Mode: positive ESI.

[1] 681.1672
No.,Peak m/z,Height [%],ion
1,325.0691,74,C18H13O6+
2,337.0686,100,C19H13O6+
3,349.0713,35,
4,355.0803,96,
5,379.0794,89,C21H15O7+
6,391.0787,31,C22H15O7+
7,403.0832,26,C16H19O12+
8,409.0903,43,
9,421.0871,51,C23H17O8+
10,439.1028,58,
11,457.1117,70,
12,513.1009,40,
13,543.1138,30,
14,561.1194,27,C26H25O14+ (C4H8O4 lost)
Tentatively O=C(O)CC(=O)OC1C(CO)OC(c2c(O)c(C3OC(CO)C(O)C(O)C3O)c3oc(-c4ccc(O)cc4)cc(=O)c3c2O)C(O)C1O or a related isomer (C30H32O18, [M+H]+). (p = 0.51). RT 216 s.
Structure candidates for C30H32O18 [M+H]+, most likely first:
  0.05 O=C(O)CC(=O)OCC1OC(c2c(O)c(C3OC(CO)C(O)C(O)C3O)c3oc(-c4ccc(O)cc4)cc(=O)c3c2O)C(O)C(O)C1O (in silico)
  0.04 O=C(O)CC(=O)OCC1OC(c2c(O)c(C3OC(CO)C(O)C(O)C3O)c(O)c3c(=O)cc(-c4ccc(O)cc4)oc23)C(O)C(O)C1O (in silico)
  0.03 O=C(O)CC(=O)OC1C(CO)OC(c2c(O)c(C3OC(CO)C(O)C(O)C3O)c3oc(-c4ccc(O)cc4)cc(=O)c3c2O)C(O)C1O
  0.88 none of these

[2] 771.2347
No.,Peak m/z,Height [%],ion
1,301.0698,100,C16H13O6+
2,302.0731,17,
3,303.0731,2,
4,463.1249,14,C15H27O16+
5,464.1275,4,
6,609.1815,1,
7,771.2379,1,
Tentatively COc1ccc(-c2cc(=O)c3c(O)cc(OC4OC(COC5OC(C)C(O)C(O)C5O)C(OC5OC(CO)C(O)C(O)C5O)C(O)C4O)cc3o2)cc1O or a related isomer (C34H42O20, [M+H]+). (p = 0.51). RT 217 s.

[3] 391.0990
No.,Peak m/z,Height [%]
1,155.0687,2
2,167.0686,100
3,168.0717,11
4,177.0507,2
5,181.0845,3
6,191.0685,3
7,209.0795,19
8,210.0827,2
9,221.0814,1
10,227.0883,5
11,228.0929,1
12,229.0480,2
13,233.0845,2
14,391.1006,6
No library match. Formula candidates: C18H20ClN4O2S+ (100% of fragment height). RT 219 s.

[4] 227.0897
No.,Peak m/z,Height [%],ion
1,108.0563,5,
2,109.0627,13,C7H9O+ (C4H6O4 lost)
3,137.0576,16,C8H9O2+ (C3H6O3 lost)
4,139.0726,6,C8H11O2+ (C3H4O3 lost)
5,155.0674,11,C8H11O3+ (C3H4O2 lost)
6,167.0689,100,C9H11O3+ (C2H4O2 lost)
7,168.0721,8,
8,171.0413,4,
Likely formula C11H14O5 ([M+H]+, ion C11H15O5+). (p = 0.90). RT 220 s.

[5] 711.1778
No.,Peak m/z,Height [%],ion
1,337.0680,25,C19H13O6+
2,355.0789,66,C19H15O7+
3,367.0785,59,C20H15O7+
4,385.0888,100,C20H17O8+
5,386.0952,31,
6,409.0910,80,
7,433.0919,34,C17H21O13+
8,439.1007,38,
9,451.1002,50,
10,469.1128,64,
11,487.1235,75,
12,573.1223,23,
13,657.1446,33,C31H29O16+ (3 H2O lost)
14,675.1539,25,C31H31O17+ (2 H2O lost)
Best ion formula, uncertain: C31H35O19+. (p = 0.73). RT 221 s.
Structure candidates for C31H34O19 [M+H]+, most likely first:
  0.15 COc1cc(-c2cc(=O)c3c(O)c(C4OC(CO)C(OC(=O)CC(=O)O)C(O)C4O)c(O)c(C4OC(CO)C(O)C(O)C4O)c3o2)ccc1O
  0.85 none of these

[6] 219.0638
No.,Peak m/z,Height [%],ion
1,91.0540,7,C7H7+ (C5H4O4 lost)
2,119.0468,38,C8H7O+ (C4H4O3 lost)
3,133.0632,6,C9H9O+ (C3H2O3 lost)
4,134.0328,4,
5,147.0430,27,C9H7O2+ (C3H4O2 lost)
6,149.0576,55,C9H9O2+ (C3H2O2 lost)
7,158.0352,3,
8,162.0284,4,
9,163.0723,6,C10H11O2+ (C2O2 lost)
10,175.0411,4,
11,176.0466,3,
12,177.0529,100,C10H9O3+ (C2H2O lost)
13,178.0562,8,
14,219.0649,4,precursor
Best ion formula, uncertain: C12H11O4+. (p = 0.70). RT 229 s.
Structure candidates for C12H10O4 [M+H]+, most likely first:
  0.07 1-(7-methylfuro[2,3-f][1,3]benzodioxol-6-yl)ethanone, CC(=O)c1oc2cc3c(cc2c1C)OCO3
  0.03 3,4,6,7-tetrahydropyrano[3,2-g]chromene-2,8-dione, O=C1CCc2cc3c(cc2O1)OC(=O)CC3
  0.90 none of these

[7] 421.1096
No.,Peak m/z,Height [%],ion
1,127.0365,3,
2,177.0508,11,C8H10NaO3+
3,178.0553,7,
4,185.0383,6,
5,205.0345,3,C7H9O7+
6,237.0260,9,
7,258.0482,15,
8,259.0561,51,C12H12NaO5+ (C6H10O5 lost)
9,260.0588,8,
10,275.0233,4,
11,293.0312,4,
12,311.0412,6,
13,421.1094,100,precursor
Likely formula C18H22O10 ([M+Na]+, ion C18H22NaO10+). Likely class: Organooxygen compounds. (p = 0.98). RT 230 s.
Structure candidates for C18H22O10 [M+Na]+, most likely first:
  0.20 Cnidioside B, COc1c(OC2OC(CO)C(O)C(O)C2O)c(CCC(=O)O)cc2ccoc12
  0.05 Picraquassioside A, COc1c(CCC(=O)O)c(OC2OC(CO)C(O)C(O)C2O)cc2occc12
  0.75 none of these

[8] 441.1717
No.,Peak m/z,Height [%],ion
1,147.0411,4,
2,184.0701,5,
3,185.1641,3,
4,193.0486,13,C10H9O4+
5,229.1546,32,
6,271.0415,7,
7,289.0524,10,
8,313.0711,5,
9,355.1688,6,C16H28NaO7+ (C3H2O3 lost)
10,356.1786,3,
11,397.1816,36,C18H30NaO8+ (CO2 lost)
12,398.1817,11,
13,439.1616,6,
14,441.1719,100,precursor
Best ion formula, uncertain: C19H30NaO10+. This ion alone may not settle the call. (p = 0.83). RT 234 s.

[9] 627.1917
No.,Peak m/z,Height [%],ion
1,127.0380,3,
2,145.0430,2,
3,153.0163,4,
4,301.0693,100,C16H13O6+
5,302.0718,17,
6,303.0814,7,C16H15O6+
7,317.0637,36,C16H13O7+
8,318.0705,8,
9,319.0751,2,
10,479.9867,2,
11,542.0101,2,
12,623.0300,3,
13,624.0356,29,
14,625.0358,5,
Best ion formula, uncertain: C28H35O16+. (p = 0.56). RT 238 s.

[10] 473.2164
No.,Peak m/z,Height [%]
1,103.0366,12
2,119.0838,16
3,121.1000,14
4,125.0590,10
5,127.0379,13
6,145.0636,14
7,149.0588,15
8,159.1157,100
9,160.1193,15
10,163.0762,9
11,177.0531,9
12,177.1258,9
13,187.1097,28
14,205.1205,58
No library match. No confident formula. Small ions: 159.1157 C12H15+, 103.0366 C4H7O3+. RT 244 s.

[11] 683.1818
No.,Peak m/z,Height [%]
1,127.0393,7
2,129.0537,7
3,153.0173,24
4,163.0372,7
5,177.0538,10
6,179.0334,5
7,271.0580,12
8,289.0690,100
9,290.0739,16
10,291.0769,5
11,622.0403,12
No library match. Formula candidates: C30H35O18+ (92% of fragment height). Top candidate: [M+H]+ of C30H34O18. Assuming C30H35O18+: peaks explained: 289.0690 C15H13O6+, 271.0580 C15H11O5+, 179.0334 C9H7O4+, 177.0538 C10H9O3+, 163.0372 C9H7O3+, 153.0173 C7H5O4+, 129.0537 C6H9O3+, 127.0393 C6H7O3+. RT 244 s.

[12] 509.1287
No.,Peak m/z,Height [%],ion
1,99.0478,2,
2,103.0379,3,
3,109.0274,4,
4,127.0365,11,C6H7O3+
5,128.0402,2,
6,145.0489,4,
7,185.1229,2,
8,187.0597,2,
9,203.0322,100,C11H7O4+
10,204.0345,12,
11,229.1533,2,
12,255.0633,2,
13,271.0760,2,
14,507.1100,2,
Tentatively CC(O)(CC(=O)O)CC(=O)OCC1OC(Oc2c3ccoc3cc3oc(=O)ccc23)C(O)C(O)C1O or a related isomer (C23H24O13, [M+H]+). (p = 0.69). RT 245 s.
Structure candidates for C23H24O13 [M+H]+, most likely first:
  0.69 CC(O)(CC(=O)O)CC(=O)OCC1OC(Oc2c3ccoc3cc3oc(=O)ccc23)C(O)C(O)C1O
  0.31 none of these

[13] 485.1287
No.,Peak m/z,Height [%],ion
1,127.0382,13,C6H7O3+
2,159.0261,13,C6H7O5+
3,177.0534,100,C10H9O3+
4,201.0535,96,C12H9O3+
5,202.0559,10,
6,215.0677,16,C13H11O3+
7,219.0634,56,C12H11O4+
8,231.0610,13,C13H11O4+
9,237.0766,13,
10,243.0636,31,C14H11O4+
11,261.0746,23,C14H13O5+
12,285.0745,23,C16H13O5+
13,327.0868,14,
14,389.0856,11,C19H17O9+ (C2H8O4 lost)
Best ion formula, uncertain: C21H25O13+. (p = 0.54). RT 247 s.

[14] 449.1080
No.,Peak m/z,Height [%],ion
1,85.0291,13,C4H5O2+
2,135.0433,10,C8H7O2+
3,153.0179,16,C7H5O4+
4,165.0161,25,C8H5O4+
5,177.0537,43,C10H9O3+
6,191.0351,12,
7,195.0277,100,C9H7O5+
8,203.0331,12,C11H7O4+
9,219.0274,41,C11H7O5+
10,245.0441,68,C13H9O5+
11,263.0540,53,C13H11O6+ (C8H10O5 lost)
12,281.0618,11,C13H13O7+ (C8H8O4 lost)
13,285.0756,13,C16H13O5+ (C5H8O6 lost)
14,303.0845,74,C16H15O6+ (C5H6O5 lost)
Best ion formula, uncertain: C21H21O11+. Likely class: Flavonoids. (p = 0.84). RT 248 s.

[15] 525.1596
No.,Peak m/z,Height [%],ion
1,103.0375,19,C4H7O3+
2,127.0379,36,C6H7O3+
3,201.0532,100,C12H9O3+
4,202.0560,17,
5,215.0689,20,C13H11O3+
6,231.0631,27,C13H11O4+
7,243.0629,78,C14H11O4+
8,257.0794,20,C15H13O4+
9,285.0738,93,C16H13O5+
10,286.0769,21,
11,299.0881,20,C17H15O5+
12,303.0828,23,C16H15O6+
13,327.0851,71,C18H15O6+ (C6H14O7 lost)
14,345.0952,17,C18H17O7+ (C6H12O6 lost)
Best ion formula, uncertain: C24H29O13+. (p = 0.73). RT 250 s.

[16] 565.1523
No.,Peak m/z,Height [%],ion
1,177.0526,2,C10H9O3+
2,258.0475,3,
3,259.0561,9,
4,260.0613,2,
5,267.0822,2,
6,329.0829,17,
7,330.0834,2,
8,421.1075,3,
9,463.1243,2,C22H23O11+ (C2H7NaO3 lost)
10,503.1541,14,
11,504.1553,5,
12,505.1324,7,
13,506.1395,2,
14,565.1530,100,precursor
Tentatively COc1c(CCC(=O)O)c(OC2OC(COC(=O)CC(C)(O)CC(=O)O)C(O)C(O)C2O)cc2occc12 or a related isomer (C24H30O14, [M+Na]+). Likely class: Saccharolipids. (p = 0.51). RT 251 s.
Structure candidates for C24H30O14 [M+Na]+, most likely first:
  0.41 COc1c(CCC(=O)O)c(OC2OC(COC(=O)CC(C)(O)CC(=O)O)C(O)C(O)C2O)cc2occc12
  0.06 COc1c(OC2OC(COC(=O)CC(C)(O)CC(=O)O)C(O)C(O)C2O)c(CCC(=O)O)cc2ccoc12 (in silico)
  0.53 none of these

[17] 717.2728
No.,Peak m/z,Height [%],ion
1,203.0513,48,
2,385.1965,5,
3,433.1978,10,
4,467.1725,6,
5,485.1826,8,
6,493.2175,37,
7,494.2220,11,
8,537.2087,52,
9,538.2114,12,
10,555.2200,16,
11,631.2051,6,
12,655.2706,6,C33H44NaO12+ (CH2O3 lost)
13,673.2847,20,
14,717.2723,100,precursor
Likely formula C34H46O15 ([M+Na]+, ion C34H46NaO15+). (p = 0.90). RT 254 s.
Structure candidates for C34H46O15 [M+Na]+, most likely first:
  0.27 Nomilin glucoside, CC(=O)OC1CC(=O)OC(C)(C)C2CC(=O)C3(C)C(CCC(C)(C(OC4OC(CO)C(O)C(O)C4O)c4ccoc4)C34OC4C(=O)O)C12C
  0.73 none of these

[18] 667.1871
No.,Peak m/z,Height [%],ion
1,85.0278,4,C4H5O2+
2,127.0377,6,C6H7O3+
3,129.0529,4,
4,145.0475,2,
5,147.0418,3,
6,153.0166,31,C7H5O4+
7,154.0200,2,
8,159.0264,2,
9,171.0268,4,C7H7O5+
10,189.0384,2,
11,231.0496,3,
12,273.0746,100,C15H13O5+
13,274.0778,16,
14,275.0807,2,
Likely 6''-O-Malonylnaringin, CC1OC(OC2C(Oc3cc(O)c4c(c3)OC(c3ccc(O)cc3)CC4=O)OC(COC(=O)CC(=O)O)C(O)C2O)C(O)C(O)C1O or a close isomer (C30H34O17, [M+H]+). Likely class: Flavonoids. (p = 0.72). RT 255 s.
Structure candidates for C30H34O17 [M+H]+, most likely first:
  0.72 6''-O-Malonylnaringin, CC1OC(OC2C(Oc3cc(O)c4c(c3)OC(c3ccc(O)cc3)CC4=O)OC(COC(=O)CC(=O)O)C(O)C2O)C(O)C(O)C1O
  0.28 none of these

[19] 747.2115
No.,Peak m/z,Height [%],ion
1,153.0146,2,C5H6NaO4+
2,273.0754,6,C15H13O5+
3,295.0552,6,
4,329.0826,6,
5,413.1400,4,
6,431.0860,2,C10H23O18+
7,449.0956,2,
8,475.1417,15,
9,601.1514,5,
10,603.1647,2,
11,685.2110,10,C32H38NaO15+ (CH2O3 lost)
12,686.2130,4,
13,703.1529,3,
14,747.2103,100,precursor
Tentatively Melitidin, CC1OC(OC2C(Oc3cc(O)c4c(c3)OC(c3ccc(O)cc3)CC4=O)OC(COC(=O)CC(C)(O)CC(=O)O)C(O)C2O)C(O)C(O)C1O or a related isomer (C33H40O18, [M+Na]+). (p = 0.55). RT 257 s.
Structure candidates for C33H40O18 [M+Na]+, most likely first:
  0.55 Melitidin, CC1OC(OC2C(Oc3cc(O)c4c(c3)OC(c3ccc(O)cc3)CC4=O)OC(COC(=O)CC(C)(O)CC(=O)O)C(O)C2O)C(O)C(O)C1O
  0.05 CC1OC(OC2C(Oc3cc(O)c4c(c3)OC(c3ccc(O)cc3)CC4=O)OC(CO)C(OC(=O)CC(C)(O)CC(=O)O)C2O)C(O)C(O)C1O
  0.04 CC1OC(OC2C(O)C(Oc3cc(O)c4c(c3)OC(c3ccc(O)cc3)CC4=O)OC(CO)C2OC(=O)CC(C)(O)CC(=O)O)C(O)C(O)C1O
  0.36 none of these

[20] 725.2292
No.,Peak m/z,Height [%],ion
1,85.0281,6,C4H5O2+
2,103.0376,7,C4H7O3+
3,109.0272,5,C6H5O2+
4,127.0376,29,C6H7O3+
5,129.0534,9,C6H9O3+
6,145.0482,21,C6H9O4+
7,147.0632,5,C6H11O4+
8,153.0166,24,C7H5O4+
9,195.0272,7,C9H7O5+
10,271.0587,100,C15H11O5+
11,272.0624,15,
12,273.0742,84,C15H13O5+
13,274.0777,14,
14,315.0857,6,C17H15O6+
Tentatively Melitidin, CC1OC(OC2C(Oc3cc(O)c4c(c3)OC(c3ccc(O)cc3)CC4=O)OC(COC(=O)CC(C)(O)CC(=O)O)C(O)C2O)C(O)C(O)C1O or a related isomer (C33H40O18, [M+H]+). Likely class: Flavonoids. (p = 0.51). RT 258 s.
Structure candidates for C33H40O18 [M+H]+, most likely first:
  0.51 Melitidin, CC1OC(OC2C(Oc3cc(O)c4c(c3)OC(c3ccc(O)cc3)CC4=O)OC(COC(=O)CC(C)(O)CC(=O)O)C(O)C2O)C(O)C(O)C1O
  0.04 CC1OC(OC2C(O)C(Oc3cc(O)c4c(c3)OC(c3ccc(O)cc3)CC4=O)OC(CO)C2OC(=O)CC(C)(O)CC(=O)O)C(O)C(O)C1O
  0.03 CC1OC(OC2C(Oc3cc(O)c4c(c3)OC(c3ccc(O)cc3)CC4=O)OC(CO)C(OC(=O)CC(C)(O)CC(=O)O)C2O)C(O)C(O)C1O
  0.42 none of these

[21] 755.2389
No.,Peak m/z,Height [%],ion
1,103.0369,2,
2,127.0370,3,
3,145.0479,5,C6H9O4+
4,153.0180,4,
5,177.0538,3,
6,195.0279,2,
7,263.0532,2,
8,301.0693,100,C16H13O6+
9,302.0726,17,
10,303.0846,47,C16H15O6+
11,304.0894,6,
12,345.0980,2,
13,607.1653,3,
14,753.2254,5,
Likely COc1cc(C2CC(=O)c3c(O)cc(OC4OC(COC(=O)CC(C)(O)CC(=O)O)C(O)C(O)C4OC4OC(C)C(O)C(O)C4O)cc3O2)ccc1O or a close isomer (C34H42O19, [M+H]+). (p = 0.86). RT 260 s.
Structure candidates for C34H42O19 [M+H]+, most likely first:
  0.23 Brutieridin, COc1ccc(C2CC(=O)c3c(O)cc(OC4OC(COC(=O)CC(C)(O)CC(=O)O)C(O)C(O)C4OC4OC(C)C(O)C(O)C4O)cc3O2)cc1O
  0.18 COc1cc(C2CC(=O)c3c(O)cc(OC4OC(COC(=O)CC(C)(O)CC(=O)O)C(O)C(O)C4OC4OC(C)C(O)C(O)C4O)cc3O2)ccc1O
  0.59 none of these

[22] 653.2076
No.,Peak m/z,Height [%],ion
1,127.0405,10,
2,183.0283,13,C8H7O5+
3,191.0684,18,C11H11O3+
4,225.0418,5,
5,345.0954,57,C18H17O7+
6,346.0987,13,
7,347.1124,100,
8,348.1159,19,
9,349.1190,5,
Best ion formula, uncertain: C30H37O16+. (p = 0.69). RT 273 s.

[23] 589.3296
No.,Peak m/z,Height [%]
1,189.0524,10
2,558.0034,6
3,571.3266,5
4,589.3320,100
Composition C27H46N6NaO7+; not identified further. This ion alone may not settle the call. RT 284 s.

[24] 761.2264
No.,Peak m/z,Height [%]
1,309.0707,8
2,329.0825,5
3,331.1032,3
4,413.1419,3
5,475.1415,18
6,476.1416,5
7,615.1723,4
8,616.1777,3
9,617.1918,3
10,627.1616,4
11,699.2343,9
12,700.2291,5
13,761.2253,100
Best ion formula, uncertain: C34H42NaO18+. (p = 0.79). RT 288 s.

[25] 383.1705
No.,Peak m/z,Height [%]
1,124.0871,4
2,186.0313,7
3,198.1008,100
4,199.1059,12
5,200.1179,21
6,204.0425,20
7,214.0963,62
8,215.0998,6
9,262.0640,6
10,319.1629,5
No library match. Formula candidates: C20H23N4O4+ (94% of fragment height). RT 295 s.

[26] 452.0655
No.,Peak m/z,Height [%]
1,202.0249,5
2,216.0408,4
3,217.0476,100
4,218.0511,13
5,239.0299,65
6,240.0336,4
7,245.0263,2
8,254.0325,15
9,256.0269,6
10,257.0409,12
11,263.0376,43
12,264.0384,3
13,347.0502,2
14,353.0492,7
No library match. Formula candidates: C19H18NO10S+ (98% of fragment height). RT 312 s.

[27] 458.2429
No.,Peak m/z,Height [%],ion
1,105.0318,30,C7H5O+
2,106.0351,3,
3,161.1046,16,C10H13N2+
4,162.0900,100,C10H12NO+
5,163.0927,12,
6,176.1059,15,C11H14NO+
7,177.1067,4,
8,206.0208,3,
9,233.1632,28,C14H21N2O+
10,234.1680,5,
11,336.2077,58,C21H26N3O+ (C7H6O2 lost)
12,337.2037,9,
Tentatively N-[4-[3-benzamidopropyl(benzoyl)amino]butyl]benzamide, O=C(NCCCCN(CCCNC(=O)c1ccccc1)C(=O)c1ccccc1)c1ccccc1 (C28H31N3O3, [M+H]+). Likely class: Benzene and substituted derivatives. (p = 0.54). RT 326 s.
Structure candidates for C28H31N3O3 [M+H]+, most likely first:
  0.54 N-[4-[3-benzamidopropyl(benzoyl)amino]butyl]benzamide, O=C(NCCCCN(CCCNC(=O)c1ccccc1)C(=O)c1ccccc1)c1ccccc1
  0.46 none of these

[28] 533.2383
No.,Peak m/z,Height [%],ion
1,95.0126,13,C5H3O2+
2,133.0633,14,C9H9O+
3,161.0578,100,C10H9O2+
4,175.0724,15,C11H11O2+
5,185.0951,17,C13H13O+
6,197.0938,16,C14H13O+
7,199.1120,14,C14H15O+
8,205.0478,19,C11H9O4+
9,215.1040,17,C14H15O2+
10,227.1054,23,C15H15O2+
11,243.1002,30,C15H15O3+
12,255.1348,16,C17H19O2+
13,367.1904,13,
14,369.2046,18,
Tentatively Nomilinic acid, CC(=O)OC(CC(=O)O)C1(C)C(C(C)(C)O)CC(=O)C2(C)C1CCC1(C)C(c3ccoc3)OC(=O)C3OC312 or a related isomer (C28H36O10, [M+H]+). (p = 0.51). RT 334 s.
Structure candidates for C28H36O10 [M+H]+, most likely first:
  0.29 Nomilinic acid, CC(=O)OC(CC(=O)O)C1(C)C(C(C)(C)O)CC(=O)C2(C)C1CCC1(C)C(c3ccoc3)OC(=O)C3OC312
  0.06 CC(=O)OC(C)(C)C1C(=O)CC2(C)C(CCC3(C)C(c4ccoc4)OC(=O)C4OC432)C1(C)C(O)CC(=O)O
  0.05 CC(=O)OC1CC2C(C)(C)OC(=O)CC(O)C2(C)C2C(O)CC3(C)C(c4ccoc4)OC(=O)C4OC43C12C
  0.60 none of these

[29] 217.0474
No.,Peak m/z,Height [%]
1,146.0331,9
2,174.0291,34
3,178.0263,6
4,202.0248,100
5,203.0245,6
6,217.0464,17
Likely Bergapten, COc1c2ccoc2cc2oc(=O)ccc12 or a close isomer (C12H8O4, [M+H]+). Likely class: Coumarins and derivatives. (p = 0.74). RT 340 s.
Structure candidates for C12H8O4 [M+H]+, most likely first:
  0.23 Bergapten, COc1c2ccoc2cc2oc(=O)ccc12
  0.06 methoxsalen, COc1c2occc2cc2ccc(=O)oc12
  0.06 4-methoxyfuro[2,3-f]chromen-7-one, COc1cc2oc(=O)ccc2c2occc12
  0.65 none of these

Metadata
Source given for the study: food metagenome
Mass spectrometer: maXis
Extract: ethanol-water (19:1)
Material: bergamot
Food source: plant
Method: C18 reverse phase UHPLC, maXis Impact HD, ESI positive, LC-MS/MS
Title: GFOP - Food - Italy - Italy plate1
Keywords: food, Italy
